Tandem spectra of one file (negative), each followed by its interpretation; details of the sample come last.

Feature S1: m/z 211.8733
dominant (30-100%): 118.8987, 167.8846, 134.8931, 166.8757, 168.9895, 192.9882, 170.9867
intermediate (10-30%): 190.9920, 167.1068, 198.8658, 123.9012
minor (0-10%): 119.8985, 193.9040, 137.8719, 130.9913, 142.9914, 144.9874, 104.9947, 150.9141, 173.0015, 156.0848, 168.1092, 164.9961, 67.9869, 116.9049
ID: Likely inorganic or metal-containing ion. (p = 0.80). RT = 572 s CE 30.

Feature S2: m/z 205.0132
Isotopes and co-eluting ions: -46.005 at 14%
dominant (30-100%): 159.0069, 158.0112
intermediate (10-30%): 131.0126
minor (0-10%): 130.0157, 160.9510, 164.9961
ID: Best ion formula, uncertain: C10H5O5-. Another ion of the same compound would help confirm this. (p = 0.75). RT = 563 s CE 30.

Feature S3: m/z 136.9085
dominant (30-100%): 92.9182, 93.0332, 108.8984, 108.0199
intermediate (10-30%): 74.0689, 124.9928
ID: Likely inorganic or metal-containing ion. (p = 0.80). RT = 565 s CE 30.

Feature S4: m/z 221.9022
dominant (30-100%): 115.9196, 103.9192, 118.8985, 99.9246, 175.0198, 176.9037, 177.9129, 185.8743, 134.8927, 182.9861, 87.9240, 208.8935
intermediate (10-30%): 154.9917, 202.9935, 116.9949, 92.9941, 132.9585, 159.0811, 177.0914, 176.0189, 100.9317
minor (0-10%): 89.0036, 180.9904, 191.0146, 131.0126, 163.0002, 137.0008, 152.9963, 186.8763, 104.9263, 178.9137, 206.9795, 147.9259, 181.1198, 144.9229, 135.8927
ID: Likely inorganic or metal-containing ion. (p = 0.80). RT = 571 s CE 30.

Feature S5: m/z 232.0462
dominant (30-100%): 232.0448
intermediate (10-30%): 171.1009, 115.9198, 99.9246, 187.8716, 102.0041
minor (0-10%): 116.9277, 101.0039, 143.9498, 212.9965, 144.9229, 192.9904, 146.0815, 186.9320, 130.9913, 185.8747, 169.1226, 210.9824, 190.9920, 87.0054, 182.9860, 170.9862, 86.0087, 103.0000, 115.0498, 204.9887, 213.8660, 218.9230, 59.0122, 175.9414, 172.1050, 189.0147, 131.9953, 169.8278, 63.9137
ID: Best ion formula, uncertain: C8H10NO7-. The call may need more than this one scan. RT = 564 s CE 30.

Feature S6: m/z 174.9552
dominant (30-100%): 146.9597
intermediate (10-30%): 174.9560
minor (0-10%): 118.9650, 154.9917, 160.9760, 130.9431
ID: Reads as calcium adduct ion (CaC3H3O6-). A better scan would help confirm this. (p = 0.86). RT = 564 s CE 30.

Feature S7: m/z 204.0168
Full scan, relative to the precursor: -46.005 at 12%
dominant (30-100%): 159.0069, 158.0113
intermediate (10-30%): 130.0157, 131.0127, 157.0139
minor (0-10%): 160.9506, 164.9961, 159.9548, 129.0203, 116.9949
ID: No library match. No confident formula. Precursor loses CH2O2 to 158.0113, C2H2O3 to 130.0157. RT = 567 s CE 30.

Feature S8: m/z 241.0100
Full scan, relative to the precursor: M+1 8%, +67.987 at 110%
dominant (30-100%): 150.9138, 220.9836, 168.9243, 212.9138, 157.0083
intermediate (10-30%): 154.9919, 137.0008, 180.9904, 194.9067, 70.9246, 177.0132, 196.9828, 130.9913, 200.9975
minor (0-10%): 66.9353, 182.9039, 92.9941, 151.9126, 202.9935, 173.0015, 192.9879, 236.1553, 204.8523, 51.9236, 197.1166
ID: Ion formula C6H4F7O2-; adduct and structure open. RT = 567 s CE 30.

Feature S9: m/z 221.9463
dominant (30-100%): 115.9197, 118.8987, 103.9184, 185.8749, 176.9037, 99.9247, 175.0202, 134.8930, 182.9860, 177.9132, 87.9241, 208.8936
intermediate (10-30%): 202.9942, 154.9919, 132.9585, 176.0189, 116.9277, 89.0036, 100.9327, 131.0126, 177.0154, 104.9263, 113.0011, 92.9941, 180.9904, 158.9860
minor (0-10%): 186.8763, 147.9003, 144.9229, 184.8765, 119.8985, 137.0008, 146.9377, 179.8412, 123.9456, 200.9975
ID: Likely inorganic or metal-containing ion. (p = 0.80). RT = 565 s CE 30.

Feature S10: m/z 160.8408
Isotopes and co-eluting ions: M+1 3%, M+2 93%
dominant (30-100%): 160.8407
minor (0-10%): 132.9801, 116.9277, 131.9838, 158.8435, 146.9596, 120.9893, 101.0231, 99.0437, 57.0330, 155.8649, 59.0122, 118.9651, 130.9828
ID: Likely inorganic or metal-containing ion. (p = 0.80). RT = 565 s CE 30.

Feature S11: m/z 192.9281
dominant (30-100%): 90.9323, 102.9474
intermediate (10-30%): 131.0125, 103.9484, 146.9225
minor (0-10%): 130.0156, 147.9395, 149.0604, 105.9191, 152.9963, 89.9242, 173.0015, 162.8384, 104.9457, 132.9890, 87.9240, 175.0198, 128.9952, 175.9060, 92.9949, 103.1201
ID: Likely inorganic or metal-containing ion. (p = 0.80). RT = 563 s CE 30.

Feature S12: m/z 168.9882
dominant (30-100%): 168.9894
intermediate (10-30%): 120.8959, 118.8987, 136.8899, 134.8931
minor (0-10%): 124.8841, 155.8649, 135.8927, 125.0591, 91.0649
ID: Likely inorganic or metal-containing ion. (p = 0.80). RT = 564 s CE 30.

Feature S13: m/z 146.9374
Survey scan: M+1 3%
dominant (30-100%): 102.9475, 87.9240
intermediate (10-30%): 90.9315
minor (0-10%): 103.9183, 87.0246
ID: Likely inorganic or metal-containing ion. A better scan would help confirm this. (p = 0.78). RT = 573 s CE 30.

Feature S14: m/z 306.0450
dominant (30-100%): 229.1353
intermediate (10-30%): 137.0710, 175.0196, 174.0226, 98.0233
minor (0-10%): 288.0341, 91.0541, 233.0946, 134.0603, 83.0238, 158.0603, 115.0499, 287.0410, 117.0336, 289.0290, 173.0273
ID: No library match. No confident formula. RT = 573 s CE 30.

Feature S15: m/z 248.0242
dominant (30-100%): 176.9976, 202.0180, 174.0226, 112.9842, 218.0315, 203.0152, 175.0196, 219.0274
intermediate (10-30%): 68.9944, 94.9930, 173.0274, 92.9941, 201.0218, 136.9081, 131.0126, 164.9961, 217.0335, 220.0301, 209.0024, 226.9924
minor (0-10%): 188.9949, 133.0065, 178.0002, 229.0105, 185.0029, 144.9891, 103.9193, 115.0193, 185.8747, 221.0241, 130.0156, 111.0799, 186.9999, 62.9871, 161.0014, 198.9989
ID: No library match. No confident formula. Precursor loses CH2O2 to 202.0180, C2H2O3 to 174.0226. RT = 566 s CE 30.

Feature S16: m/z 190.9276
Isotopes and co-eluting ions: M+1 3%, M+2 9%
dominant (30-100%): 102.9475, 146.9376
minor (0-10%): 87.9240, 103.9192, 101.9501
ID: Likely inorganic or metal-containing ion. (p = 0.80). RT = 572 s CE 30.

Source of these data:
Source: Homo sapiens
Instrument: Agilent 6545 QTOF
Preparation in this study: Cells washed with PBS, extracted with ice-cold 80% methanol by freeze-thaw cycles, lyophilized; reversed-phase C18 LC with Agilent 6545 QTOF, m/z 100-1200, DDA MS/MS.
Sample metadata: material: breast cancer cells; extract: 80% methanol; strain: MDA-MB-231; genotype: control (empty vector); chromatography: Reversed phase; Agilent InfityLab Poroshell 120 SB-C18 (100 x 2.1mm, 2.7um)
Title: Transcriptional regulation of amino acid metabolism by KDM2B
